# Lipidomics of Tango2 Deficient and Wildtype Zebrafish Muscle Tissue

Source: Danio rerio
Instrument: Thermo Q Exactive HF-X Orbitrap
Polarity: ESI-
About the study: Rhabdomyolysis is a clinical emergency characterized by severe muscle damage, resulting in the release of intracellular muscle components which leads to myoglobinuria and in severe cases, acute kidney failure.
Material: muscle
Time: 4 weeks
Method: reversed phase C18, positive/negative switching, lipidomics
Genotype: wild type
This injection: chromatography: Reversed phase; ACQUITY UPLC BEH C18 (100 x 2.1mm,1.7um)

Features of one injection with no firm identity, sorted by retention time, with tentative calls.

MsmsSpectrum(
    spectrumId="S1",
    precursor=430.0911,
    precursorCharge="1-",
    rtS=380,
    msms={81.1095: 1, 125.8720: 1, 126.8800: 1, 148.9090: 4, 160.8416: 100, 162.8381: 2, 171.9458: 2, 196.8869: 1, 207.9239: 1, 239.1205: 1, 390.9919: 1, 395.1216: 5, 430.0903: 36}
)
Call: Reads as inorganic or metal-containing ion.

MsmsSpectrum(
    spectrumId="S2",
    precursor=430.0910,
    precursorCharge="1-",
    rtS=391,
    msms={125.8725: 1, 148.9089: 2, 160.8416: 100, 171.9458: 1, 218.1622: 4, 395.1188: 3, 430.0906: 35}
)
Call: Reads as inorganic or metal-containing ion.

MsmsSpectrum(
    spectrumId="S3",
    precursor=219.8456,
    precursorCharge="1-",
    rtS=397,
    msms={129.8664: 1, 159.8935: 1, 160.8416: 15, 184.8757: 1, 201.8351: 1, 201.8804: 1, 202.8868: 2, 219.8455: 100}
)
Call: Reads as inorganic or metal-containing ion.

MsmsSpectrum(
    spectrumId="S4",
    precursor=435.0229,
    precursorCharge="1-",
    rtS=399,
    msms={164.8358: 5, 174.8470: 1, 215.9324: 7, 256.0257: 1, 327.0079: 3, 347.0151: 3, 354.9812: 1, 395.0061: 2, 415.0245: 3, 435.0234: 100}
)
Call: Reads as inorganic or metal-containing ion. A better scan would help confirm this.

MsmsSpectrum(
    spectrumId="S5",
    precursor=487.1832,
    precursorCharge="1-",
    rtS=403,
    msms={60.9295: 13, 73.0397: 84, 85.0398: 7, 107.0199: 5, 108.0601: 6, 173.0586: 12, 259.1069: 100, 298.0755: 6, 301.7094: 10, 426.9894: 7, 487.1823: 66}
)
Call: No confident match or formula.

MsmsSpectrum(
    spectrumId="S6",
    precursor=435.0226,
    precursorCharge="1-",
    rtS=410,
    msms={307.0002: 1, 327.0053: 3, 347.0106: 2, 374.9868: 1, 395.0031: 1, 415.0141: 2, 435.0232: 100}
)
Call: Reads as inorganic or metal-containing ion. A better scan would help confirm this.

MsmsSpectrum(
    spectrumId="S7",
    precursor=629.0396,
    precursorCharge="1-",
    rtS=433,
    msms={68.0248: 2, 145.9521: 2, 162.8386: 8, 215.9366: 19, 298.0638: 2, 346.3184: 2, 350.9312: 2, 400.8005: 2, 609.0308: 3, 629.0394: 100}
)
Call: Reads as inorganic or metal-containing ion.

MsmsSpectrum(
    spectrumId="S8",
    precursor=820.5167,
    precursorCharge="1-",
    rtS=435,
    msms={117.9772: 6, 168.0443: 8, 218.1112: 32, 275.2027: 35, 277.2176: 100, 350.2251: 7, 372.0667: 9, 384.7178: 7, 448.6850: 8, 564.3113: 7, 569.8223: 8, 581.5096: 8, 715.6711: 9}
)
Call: Ion C45H75NO10P-, likely [M+HCOO]- of C44H74NO8P; structure open.

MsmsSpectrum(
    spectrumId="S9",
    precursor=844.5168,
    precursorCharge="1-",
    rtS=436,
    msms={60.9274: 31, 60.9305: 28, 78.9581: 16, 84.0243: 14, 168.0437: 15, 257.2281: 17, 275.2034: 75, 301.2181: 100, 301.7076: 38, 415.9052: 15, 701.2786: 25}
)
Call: Likely the lipid PC 38:9 (C46H74NO8P, [M+HCOO]-). A better scan would help confirm this.

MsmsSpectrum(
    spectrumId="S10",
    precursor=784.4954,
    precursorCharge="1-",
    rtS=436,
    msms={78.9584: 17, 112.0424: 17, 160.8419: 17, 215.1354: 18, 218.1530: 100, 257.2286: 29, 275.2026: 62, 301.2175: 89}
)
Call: Ion C45H71NO8P-, likely [M-H]- of C45H72NO8P; structure open. A better scan would help confirm this.
Structure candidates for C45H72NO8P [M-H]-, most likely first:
CCC=CCC=CCC=CCC=CCC=CCCCC(=O)OCC(COP(=O)(O)OCCN(C)C)OC(=O)CCCCC=CCC=CCC=CCC=CCC: 0.15
CCC=CCC=CCC=CCC=CCC=CCCCC(=O)OC(COC(=O)CCCCC=CCC=CCC=CCC=CCC)COP(=O)(O)OCCN(C)C: 0.12
other: 0.73

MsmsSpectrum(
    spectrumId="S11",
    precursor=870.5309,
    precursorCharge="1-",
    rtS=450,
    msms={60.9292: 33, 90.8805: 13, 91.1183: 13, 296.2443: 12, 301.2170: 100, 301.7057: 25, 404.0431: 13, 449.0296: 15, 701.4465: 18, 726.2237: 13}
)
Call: Ion formula probably C49H77NO10P-.

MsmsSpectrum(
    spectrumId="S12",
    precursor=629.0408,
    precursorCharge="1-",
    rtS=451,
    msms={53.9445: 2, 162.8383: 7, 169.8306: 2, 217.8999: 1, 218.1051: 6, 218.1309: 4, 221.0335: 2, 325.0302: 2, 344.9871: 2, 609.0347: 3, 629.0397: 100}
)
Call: Reads as inorganic or metal-containing ion. A better scan would help confirm this.

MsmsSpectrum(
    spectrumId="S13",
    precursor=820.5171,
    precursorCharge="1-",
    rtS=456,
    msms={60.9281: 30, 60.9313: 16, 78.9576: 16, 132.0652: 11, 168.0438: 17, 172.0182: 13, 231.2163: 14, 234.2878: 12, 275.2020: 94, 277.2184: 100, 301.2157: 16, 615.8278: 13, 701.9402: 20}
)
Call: Ion C45H75NO10P-, likely [M+HCOO]- of C44H74NO8P; structure open.

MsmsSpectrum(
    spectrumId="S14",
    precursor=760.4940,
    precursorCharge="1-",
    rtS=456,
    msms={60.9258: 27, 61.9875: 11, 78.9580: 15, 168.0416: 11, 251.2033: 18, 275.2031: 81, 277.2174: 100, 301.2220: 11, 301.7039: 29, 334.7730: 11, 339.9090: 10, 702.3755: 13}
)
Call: Ion formula probably C43H71NO8P-. This ion alone may not settle the call.

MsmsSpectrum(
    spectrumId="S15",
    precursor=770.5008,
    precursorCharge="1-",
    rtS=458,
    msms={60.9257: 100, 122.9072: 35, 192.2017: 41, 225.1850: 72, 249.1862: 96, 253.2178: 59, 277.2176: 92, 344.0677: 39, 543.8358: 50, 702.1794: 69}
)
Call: Peaks explained: 277.2176 C18H29O2-, 253.2178 C16H29O2-, 249.1862 C16H25O2-. Ion formula probably C41H73NO10P-.
